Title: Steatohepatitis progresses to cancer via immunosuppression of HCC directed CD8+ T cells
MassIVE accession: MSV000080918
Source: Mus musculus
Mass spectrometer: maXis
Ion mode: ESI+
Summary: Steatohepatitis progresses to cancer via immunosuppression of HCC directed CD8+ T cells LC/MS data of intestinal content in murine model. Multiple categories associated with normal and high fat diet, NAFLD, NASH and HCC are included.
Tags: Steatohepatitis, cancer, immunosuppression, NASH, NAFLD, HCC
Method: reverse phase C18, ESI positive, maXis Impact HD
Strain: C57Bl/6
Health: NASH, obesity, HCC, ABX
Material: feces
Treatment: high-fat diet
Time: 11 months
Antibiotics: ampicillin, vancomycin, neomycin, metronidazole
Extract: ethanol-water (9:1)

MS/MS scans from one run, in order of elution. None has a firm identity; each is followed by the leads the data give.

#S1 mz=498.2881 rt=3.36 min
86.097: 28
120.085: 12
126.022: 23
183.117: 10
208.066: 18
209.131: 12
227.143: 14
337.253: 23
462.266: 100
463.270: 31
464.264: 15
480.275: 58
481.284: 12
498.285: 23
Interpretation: Ion C26H44NO6S+, likely [M+H]+ of C26H43NO6S; structure open. Likely class: Steroids and steroid derivatives.
Annotated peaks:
86.097: C5H12N+
120.085: C5H14NS+
126.022: C2H8NO3S+
183.117: C14H15+
209.131: C16H17+
227.143: C16H19O+
337.253: C24H33O+
462.266: C26H40NO4S+ (2 H2O lost)
480.275: C26H42NO5S+ (H2O lost)
481.284: C26H43NO5S+•
498.285: C26H44NO6S+ (precursor)

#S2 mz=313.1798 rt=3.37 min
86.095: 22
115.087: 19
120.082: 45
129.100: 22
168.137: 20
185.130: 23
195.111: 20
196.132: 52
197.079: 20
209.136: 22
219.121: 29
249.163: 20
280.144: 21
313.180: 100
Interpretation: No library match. Formula: undetermined. Precursor loses CH2O2 + H2O to 249.163. Small ions: 115.087 C5H11N2O+.

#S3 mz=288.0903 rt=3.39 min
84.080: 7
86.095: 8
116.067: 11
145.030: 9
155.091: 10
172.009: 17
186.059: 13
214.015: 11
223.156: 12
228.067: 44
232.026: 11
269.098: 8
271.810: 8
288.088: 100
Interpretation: Tentative composition C12H18NO5S+. A better scan would help confirm this.

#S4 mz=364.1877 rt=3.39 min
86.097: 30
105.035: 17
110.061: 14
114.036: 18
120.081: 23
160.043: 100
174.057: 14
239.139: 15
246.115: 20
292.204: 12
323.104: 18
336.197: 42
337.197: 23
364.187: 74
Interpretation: Tentative composition C18H26N3O5+. A better scan would help confirm this.

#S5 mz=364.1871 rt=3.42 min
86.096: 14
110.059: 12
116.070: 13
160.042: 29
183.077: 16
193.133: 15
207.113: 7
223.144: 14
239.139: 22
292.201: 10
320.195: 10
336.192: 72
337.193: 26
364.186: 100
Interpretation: Tentative composition C18H26N3O5+. A better scan would help confirm this.
Annotated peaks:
86.096: C5H12N+
116.070: C5H10NO2+
183.077: C8H11N2O3+
193.133: C11H17N2O+
207.113: C11H15N2O2+
223.144: C12H19N2O2+
239.139: C12H19N2O3+
292.201: C16H26N3O2+ (C2O3 lost)
320.195: C17H26N3O3+ (CO2 lost)
336.192: C17H26N3O4+ (CO lost)
364.186: C18H26N3O5+ (precursor)

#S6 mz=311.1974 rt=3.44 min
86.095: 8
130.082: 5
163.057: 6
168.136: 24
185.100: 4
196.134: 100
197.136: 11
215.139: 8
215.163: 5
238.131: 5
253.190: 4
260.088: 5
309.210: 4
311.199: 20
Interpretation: Ion C16H27N2O4+, likely [M+H]+ of C16H26N2O4; structure open. A better scan would help confirm this.
Annotated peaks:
196.134: C11H18NO2+
215.139: C10H19N2O3+ (C6H8O lost)
215.163: C12H23O3+ (C4H4N2O lost)
253.190: C14H25N2O2+ (C2H2O2 lost)
311.199: C16H27N2O4+ (precursor)

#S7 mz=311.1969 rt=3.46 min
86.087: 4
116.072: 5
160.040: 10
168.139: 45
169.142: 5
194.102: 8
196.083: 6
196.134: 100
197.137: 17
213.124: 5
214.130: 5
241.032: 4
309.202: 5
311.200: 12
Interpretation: Ion C16H27N2O4+, likely [M+H]+ of C16H26N2O4; structure open. Likely class: Carboxylic acids and derivatives.
Chance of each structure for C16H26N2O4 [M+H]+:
13% CC(C)(C)CC(=O)N1CCCC1C(=O)N1CCC(C(=O)O)C1
6% CCCCCC(=O)N1CCCC1C(=O)N1CCCC1C(=O)O (in silico)
81% none of these
Annotated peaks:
160.040: C9H6NO2+
168.139: C10H18NO+
196.134: C11H18NO2+
213.124: C10H17N2O3+ (C6H10O lost)
311.200: C16H27N2O4+ (precursor)

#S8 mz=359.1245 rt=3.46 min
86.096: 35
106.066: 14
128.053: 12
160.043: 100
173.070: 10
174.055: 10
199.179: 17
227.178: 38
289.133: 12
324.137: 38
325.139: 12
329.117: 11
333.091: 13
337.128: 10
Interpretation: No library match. Formula: undetermined. Small ions: 106.066 C7H8N+, 86.096 C5H12N+. Often a marker: 86.096 (leucine or isoleucine immonium); isomers are possible.

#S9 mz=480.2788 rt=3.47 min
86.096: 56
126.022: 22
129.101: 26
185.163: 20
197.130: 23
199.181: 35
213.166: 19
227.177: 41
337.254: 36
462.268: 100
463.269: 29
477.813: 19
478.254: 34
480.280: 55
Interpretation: The ion is C26H42NO5S+. A better scan would help confirm this.

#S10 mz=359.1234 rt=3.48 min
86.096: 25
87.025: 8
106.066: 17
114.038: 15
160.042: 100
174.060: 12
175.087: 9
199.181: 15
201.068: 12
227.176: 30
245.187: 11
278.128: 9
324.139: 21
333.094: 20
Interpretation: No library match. Formula: undetermined. Small ions: 106.066 C7H8N+, 86.096 C5H12N+. Often a marker: 86.096 (leucine or isoleucine immonium); isomers are possible.

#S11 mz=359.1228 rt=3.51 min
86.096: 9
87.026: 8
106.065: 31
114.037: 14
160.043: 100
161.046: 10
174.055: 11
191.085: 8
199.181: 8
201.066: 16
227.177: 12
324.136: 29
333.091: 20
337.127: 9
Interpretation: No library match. Formula: undetermined. Small ions: 106.065 C7H8N+, 86.096 C5H12N+.

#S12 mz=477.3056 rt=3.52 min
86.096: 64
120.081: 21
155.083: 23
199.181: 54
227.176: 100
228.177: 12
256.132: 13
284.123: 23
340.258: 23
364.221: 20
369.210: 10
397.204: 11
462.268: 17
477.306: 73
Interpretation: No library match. Formula: undetermined. Small ions: 120.081 C8H10N+, 86.096 C5H12N+. Often a marker: 120.081 (phenylalanine immonium), 86.096 (leucine or isoleucine immonium); isomers are possible.

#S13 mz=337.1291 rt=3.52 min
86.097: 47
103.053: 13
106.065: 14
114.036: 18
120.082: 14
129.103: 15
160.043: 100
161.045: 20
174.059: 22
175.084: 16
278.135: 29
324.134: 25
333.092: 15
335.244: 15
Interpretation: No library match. Formula: undetermined. Small ions: 129.103 C6H13N2O+, 106.065 C7H8N+, 103.053 C8H7+.

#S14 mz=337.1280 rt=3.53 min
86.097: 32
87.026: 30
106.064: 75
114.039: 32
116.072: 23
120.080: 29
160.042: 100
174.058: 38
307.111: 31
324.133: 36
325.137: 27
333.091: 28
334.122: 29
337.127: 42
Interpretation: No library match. Formula: undetermined. Small ions: 120.080 C8H10N+, 106.064 C7H8N+, 86.097 C5H12N+. Often a marker: 120.080 (phenylalanine immonium), 86.097 (leucine or isoleucine immonium); isomers are possible.

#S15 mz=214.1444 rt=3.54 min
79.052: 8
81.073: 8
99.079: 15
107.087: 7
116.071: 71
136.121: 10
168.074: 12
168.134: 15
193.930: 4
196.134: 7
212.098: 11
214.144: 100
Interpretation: Ion C11H20NO3+, likely [M+H]+ of C11H19NO3; structure open. Likely class: Carboxylic acids and derivatives. A better scan would help confirm this.
Annotated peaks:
99.079: C6H11O+
116.071: C5H10NO2+ (C6H10O lost)
214.144: C11H20NO3+ (precursor)

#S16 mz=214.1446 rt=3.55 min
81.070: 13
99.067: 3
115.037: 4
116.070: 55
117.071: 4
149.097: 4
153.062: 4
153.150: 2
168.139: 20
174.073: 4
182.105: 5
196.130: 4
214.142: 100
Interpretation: Ion C11H20NO3+, likely [M+H]+ of C11H19NO3; structure open. Likely class: Carboxylic acids and derivatives. A better scan would help confirm this.
Annotated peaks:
81.070: C6H9+
116.070: C5H10NO2+ (C6H10O lost)
168.139: C10H18NO+ (CH2O2 lost)
214.142: C11H20NO3+ (precursor)

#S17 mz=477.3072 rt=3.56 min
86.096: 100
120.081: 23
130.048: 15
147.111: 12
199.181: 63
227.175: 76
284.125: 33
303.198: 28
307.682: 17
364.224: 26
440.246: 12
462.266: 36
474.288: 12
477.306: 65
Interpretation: Tentative composition C25H41N4O5+.
Annotated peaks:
86.096: C5H12N+
120.081: C8H10N+
199.181: C11H23N2O+
227.175: C12H23N2O2+
284.125: C12H18N3O5+
303.198: C22H25N+•
477.306: C25H41N4O5+ (precursor)

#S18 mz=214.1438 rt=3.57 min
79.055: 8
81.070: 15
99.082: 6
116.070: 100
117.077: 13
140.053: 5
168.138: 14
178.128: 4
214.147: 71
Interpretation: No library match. Candidate ion formulas, none certain: C11H20NO3+ (58% of fragment height). The first would be C11H19NO3 as [M+H]+. If C11H20NO3+: fragments: 168.138 C10H18NO+, 116.070 C5H10NO2+, 81.070 C6H9+. Precursor loses CH2O2 to 168.138.

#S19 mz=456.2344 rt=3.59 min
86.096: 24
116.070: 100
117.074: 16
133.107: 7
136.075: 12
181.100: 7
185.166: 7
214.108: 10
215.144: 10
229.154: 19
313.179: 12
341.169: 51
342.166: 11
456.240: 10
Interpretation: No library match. Formula: undetermined. Small ions: 116.070 C5H10NO2+, 86.096 C5H12N+. Often a marker: 86.096 (leucine or isoleucine immonium); isomers are possible.

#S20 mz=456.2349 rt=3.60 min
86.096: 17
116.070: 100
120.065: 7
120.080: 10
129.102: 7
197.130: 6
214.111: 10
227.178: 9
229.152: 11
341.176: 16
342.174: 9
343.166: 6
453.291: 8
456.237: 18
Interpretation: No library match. Formula: undetermined. Small ions: 129.102 C6H13N2O+, 120.080 C8H10N+, 120.065 C4H10NO3+, 116.070 C5H10NO2+, 86.096 C5H12N+. Often a marker: 86.096 (leucine or isoleucine immonium); isomers are possible.

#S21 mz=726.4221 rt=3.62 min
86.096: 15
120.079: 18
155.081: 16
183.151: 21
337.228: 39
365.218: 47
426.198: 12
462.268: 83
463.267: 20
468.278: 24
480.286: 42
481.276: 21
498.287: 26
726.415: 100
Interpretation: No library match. Formula: undetermined. Small ions: 86.096 C5H12N+. Often a marker: 86.096 (leucine or isoleucine immonium); isomers are possible.

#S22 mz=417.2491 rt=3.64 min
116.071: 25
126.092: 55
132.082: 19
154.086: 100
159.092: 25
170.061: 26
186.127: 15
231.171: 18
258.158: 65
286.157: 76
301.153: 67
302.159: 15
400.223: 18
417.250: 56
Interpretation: Tentative composition C22H33N4O4+.
Annotated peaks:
116.071: C5H10NO2+
126.092: C7H12NO+
154.086: C8H12NO2+
159.092: C10H11N2+
186.127: C13H16N+
231.171: C11H23N2O3+
286.157: C18H22O3+•
400.223: C22H30N3O4+ (NH3 lost)
417.250: C22H33N4O4+ (precursor)

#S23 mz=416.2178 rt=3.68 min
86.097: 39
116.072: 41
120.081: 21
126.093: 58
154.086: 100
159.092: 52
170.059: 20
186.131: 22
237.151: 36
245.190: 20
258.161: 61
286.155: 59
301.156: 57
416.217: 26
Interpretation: Tentative composition C22H30N3O5+.
Annotated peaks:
86.097: C5H12N+
120.081: C8H10N+
154.086: C8H12NO2+
159.092: C10H11N2+
237.151: C17H19N+•
245.190: C17H25O+
286.155: C16H20N3O2+
301.156: C17H21N2O3+
416.217: C22H30N3O5+ (precursor)

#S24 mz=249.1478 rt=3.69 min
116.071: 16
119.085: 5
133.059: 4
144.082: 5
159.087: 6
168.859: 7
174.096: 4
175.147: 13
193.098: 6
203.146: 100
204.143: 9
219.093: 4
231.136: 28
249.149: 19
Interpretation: Ion C15H21O3+, likely [M+H]+ of C15H20O3; structure open.

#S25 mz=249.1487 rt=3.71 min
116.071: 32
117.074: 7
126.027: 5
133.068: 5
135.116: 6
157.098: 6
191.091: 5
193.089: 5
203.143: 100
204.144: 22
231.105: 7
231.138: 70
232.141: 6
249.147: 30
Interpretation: Ion C15H21O3+, likely [M+H]+ of C15H20O3; structure open.
Annotated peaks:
135.116: C10H15+
203.143: C14H19O+ (CH2O2 lost)
231.138: C15H19O2+ (H2O lost)
249.147: C15H21O3+ (precursor)

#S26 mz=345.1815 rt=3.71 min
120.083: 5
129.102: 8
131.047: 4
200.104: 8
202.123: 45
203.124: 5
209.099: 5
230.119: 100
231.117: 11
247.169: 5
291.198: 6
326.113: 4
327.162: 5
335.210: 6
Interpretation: Ion C19H25N2O4+, likely [M+H]+ of C19H24N2O4; structure open.
Annotated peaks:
129.102: C6H13N2O+
202.123: C13H16NO+
230.119: C14H16NO2+
231.117: C18H15+
247.169: C16H23O2+ (C3H2N2O2 lost)

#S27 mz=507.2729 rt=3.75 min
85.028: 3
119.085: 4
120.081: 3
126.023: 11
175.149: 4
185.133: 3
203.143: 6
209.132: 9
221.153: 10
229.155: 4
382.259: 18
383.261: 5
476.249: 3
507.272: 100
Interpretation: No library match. Formula: undetermined. Small ions: 120.081 C8H10N+, 119.085 C9H11+, 85.028 C4H5O2+. Often a marker: 120.081 (phenylalanine immonium); isomers are possible.

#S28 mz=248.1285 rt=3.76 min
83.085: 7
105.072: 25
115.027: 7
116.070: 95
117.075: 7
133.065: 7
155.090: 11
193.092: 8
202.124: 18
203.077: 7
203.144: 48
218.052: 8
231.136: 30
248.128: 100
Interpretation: Ion C14H18NO3+, likely [M+H]+ of C14H17NO3; structure open.

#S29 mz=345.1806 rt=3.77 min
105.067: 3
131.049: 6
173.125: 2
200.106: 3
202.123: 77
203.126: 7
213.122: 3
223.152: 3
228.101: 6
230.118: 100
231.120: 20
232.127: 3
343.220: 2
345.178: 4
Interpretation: Ion C19H25N2O4+, likely [M+H]+ of C19H24N2O4; structure open. A better scan would help confirm this.
Annotated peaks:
131.049: C9H7O+
202.123: C13H16NO+
228.101: C14H14NO2+
230.118: C14H16NO2+
345.178: C19H25N2O4+ (precursor)
